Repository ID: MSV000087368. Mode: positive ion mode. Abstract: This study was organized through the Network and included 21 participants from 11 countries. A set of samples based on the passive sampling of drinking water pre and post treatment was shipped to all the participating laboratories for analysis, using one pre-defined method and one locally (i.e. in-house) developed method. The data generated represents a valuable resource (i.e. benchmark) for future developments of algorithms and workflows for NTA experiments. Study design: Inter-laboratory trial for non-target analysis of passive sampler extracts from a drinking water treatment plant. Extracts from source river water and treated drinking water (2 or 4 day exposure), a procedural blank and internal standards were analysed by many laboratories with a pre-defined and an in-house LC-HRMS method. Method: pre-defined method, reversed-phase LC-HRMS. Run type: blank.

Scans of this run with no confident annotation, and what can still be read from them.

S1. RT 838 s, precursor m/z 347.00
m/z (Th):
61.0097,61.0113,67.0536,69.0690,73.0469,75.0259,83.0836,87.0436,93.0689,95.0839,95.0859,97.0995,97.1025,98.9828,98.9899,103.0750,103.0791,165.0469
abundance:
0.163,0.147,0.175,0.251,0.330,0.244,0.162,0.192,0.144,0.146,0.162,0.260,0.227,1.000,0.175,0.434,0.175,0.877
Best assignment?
Small ions: 103.0750 C5H11O2+, 95.0859 C7H11+.

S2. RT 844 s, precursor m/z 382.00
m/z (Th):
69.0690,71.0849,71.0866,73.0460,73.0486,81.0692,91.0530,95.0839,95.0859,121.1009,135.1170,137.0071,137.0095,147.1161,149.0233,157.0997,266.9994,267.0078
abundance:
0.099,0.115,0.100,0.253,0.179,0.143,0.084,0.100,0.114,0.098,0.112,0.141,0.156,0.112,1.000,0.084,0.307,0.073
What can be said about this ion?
Reads as metal adduct ion. A better scan would help confirm this.

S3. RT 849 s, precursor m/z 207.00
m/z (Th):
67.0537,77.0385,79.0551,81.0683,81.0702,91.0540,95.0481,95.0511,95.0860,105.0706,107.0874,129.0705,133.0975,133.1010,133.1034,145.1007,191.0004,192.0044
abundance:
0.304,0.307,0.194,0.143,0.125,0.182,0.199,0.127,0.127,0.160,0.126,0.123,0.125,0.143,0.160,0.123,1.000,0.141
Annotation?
Not annotated.
